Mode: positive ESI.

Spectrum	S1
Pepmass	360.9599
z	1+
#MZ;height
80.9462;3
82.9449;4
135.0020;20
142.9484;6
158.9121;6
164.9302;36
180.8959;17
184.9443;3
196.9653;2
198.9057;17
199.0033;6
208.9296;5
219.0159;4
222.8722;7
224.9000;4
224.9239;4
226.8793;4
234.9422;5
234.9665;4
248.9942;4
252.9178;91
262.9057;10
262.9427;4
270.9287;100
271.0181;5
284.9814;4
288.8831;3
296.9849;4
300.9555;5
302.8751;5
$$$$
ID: Reads as inorganic or metal-containing ion. It comes off at 120 s.

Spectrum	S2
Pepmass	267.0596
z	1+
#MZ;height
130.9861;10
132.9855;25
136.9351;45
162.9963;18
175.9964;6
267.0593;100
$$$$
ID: Reads as inorganic or metal-containing ion. It comes off at 117 s.

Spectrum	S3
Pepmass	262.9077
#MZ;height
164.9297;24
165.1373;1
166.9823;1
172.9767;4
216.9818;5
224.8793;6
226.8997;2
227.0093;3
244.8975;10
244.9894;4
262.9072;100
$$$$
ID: Reads as inorganic or metal-containing ion. A better scan would help confirm this. It comes off at 112 s.

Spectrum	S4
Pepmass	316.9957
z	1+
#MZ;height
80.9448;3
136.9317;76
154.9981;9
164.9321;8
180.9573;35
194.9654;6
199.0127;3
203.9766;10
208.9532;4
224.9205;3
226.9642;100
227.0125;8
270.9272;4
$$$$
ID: Reads as inorganic or metal-containing ion. It comes off at 115 s.

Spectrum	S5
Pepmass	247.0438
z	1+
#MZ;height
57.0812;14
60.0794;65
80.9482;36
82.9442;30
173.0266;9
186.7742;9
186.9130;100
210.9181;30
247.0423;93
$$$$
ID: Reads as inorganic or metal-containing ion. It comes off at 88 s.

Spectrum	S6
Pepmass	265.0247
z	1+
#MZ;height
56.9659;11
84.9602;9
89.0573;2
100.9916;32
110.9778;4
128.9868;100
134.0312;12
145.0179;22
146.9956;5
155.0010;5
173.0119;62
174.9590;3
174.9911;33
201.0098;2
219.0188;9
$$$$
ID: Likely calcium adduct ion: CaC7H13O8+. It comes off at 113 s.

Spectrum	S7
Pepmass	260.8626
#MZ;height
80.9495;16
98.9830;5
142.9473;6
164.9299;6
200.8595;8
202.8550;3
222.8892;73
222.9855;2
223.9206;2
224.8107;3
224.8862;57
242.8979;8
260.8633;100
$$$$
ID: Reads as inorganic or metal-containing ion. It comes off at 89 s.

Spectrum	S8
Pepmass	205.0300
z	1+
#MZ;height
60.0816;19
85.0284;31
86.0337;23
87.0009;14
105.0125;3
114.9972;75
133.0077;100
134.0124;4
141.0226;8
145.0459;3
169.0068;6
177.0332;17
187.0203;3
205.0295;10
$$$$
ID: Tentative formulas, best first: C6H9N2O4S+ (score 0.59, explains 72%). The first would be C6H8N2O4S as [M+H]+. Under C6H9N2O4S+: peaks explained: 177.0332 C5H9N2O3S+, 169.0068 C6H5N2O2S+, 133.0077 C3H5N2O2S+, 114.9972 C3H3N2OS+, 87.0009 C2H3N2S+, 85.0284 C4H5O2+. It comes off at 114 s.

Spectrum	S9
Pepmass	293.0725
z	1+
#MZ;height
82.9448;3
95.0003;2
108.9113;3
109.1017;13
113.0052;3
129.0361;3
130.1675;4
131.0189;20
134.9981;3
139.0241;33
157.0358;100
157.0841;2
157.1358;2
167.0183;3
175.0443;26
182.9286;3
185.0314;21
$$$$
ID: Neutral losses: C6H10O5 to 131.0189. It comes off at 117 s.

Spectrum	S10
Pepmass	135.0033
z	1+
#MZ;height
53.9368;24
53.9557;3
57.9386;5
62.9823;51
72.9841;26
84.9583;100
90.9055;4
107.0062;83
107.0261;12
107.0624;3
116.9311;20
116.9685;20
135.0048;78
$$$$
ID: Reads as inorganic or metal-containing ion. It comes off at 111 s.

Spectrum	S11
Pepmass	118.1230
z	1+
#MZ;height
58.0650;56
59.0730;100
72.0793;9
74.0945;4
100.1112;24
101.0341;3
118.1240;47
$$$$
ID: Likely N,N-Diethylethanolamine, CCN(CC)CCO (C6H15NO, [M+H]+). Class: Organonitrogen compounds. It comes off at 92 s.
Structure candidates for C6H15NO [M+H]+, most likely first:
- 0.78 N,N-Diethylethanolamine, CCN(CC)CCO
- 0.22 something else
Peak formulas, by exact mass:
- 58.0650 = C3H8N+ (loss of C3H8O)
- 118.1240 = C6H16NO+ (precursor)

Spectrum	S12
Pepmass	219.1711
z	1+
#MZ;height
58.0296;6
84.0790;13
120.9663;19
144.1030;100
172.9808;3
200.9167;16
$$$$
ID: Likely formula C10H22N2O3 ([M+H]+, ion C10H23N2O3+). It comes off at 86 s.
Peak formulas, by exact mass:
- 58.0296 = C2H4NO+ (loss of C8H19NO2)
- 144.1030 = C7H14NO2+ (loss of C3H9NO)

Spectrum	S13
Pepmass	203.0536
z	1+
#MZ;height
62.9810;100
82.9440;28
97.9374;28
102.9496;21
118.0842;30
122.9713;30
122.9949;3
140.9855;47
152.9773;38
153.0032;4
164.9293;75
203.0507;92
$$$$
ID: Reads as inorganic or metal-containing ion. A better scan would help confirm this. It comes off at 106 s.

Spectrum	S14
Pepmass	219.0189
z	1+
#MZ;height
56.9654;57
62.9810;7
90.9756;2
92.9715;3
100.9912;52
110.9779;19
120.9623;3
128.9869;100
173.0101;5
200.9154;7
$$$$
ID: Likely calcium adduct ion: CaC6H11O6+. It comes off at 112 s.

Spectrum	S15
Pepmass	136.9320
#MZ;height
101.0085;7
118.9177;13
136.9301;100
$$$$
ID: Reads as inorganic or metal-containing ion. A better scan would help confirm this. It comes off at 92 s.

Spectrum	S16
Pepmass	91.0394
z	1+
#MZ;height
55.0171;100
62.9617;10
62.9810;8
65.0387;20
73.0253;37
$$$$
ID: Likely formula C3H6O3 ([M+H]+, ion C3H7O3+). A better scan would help confirm this. It comes off at 115 s.
Structure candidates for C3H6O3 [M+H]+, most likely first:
- 0.23 Lactic acid, CC(O)C(=O)O
- 0.77 something else
Peak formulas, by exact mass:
- 55.0171 = C3H3O+ (loss of 2 H2O)

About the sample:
Organism or sample type: Mus musculus
Acquired on: 6545 Q-TOF LC/MS
Material: bronchoalveolar lavage fluid
Extract: chloroform-methanol-water (1:3:1)
Latitude and longitude as deposited: 40.00 N, 83.02 W
Health: ARDS
Treatment: ARDS, LPS
Project: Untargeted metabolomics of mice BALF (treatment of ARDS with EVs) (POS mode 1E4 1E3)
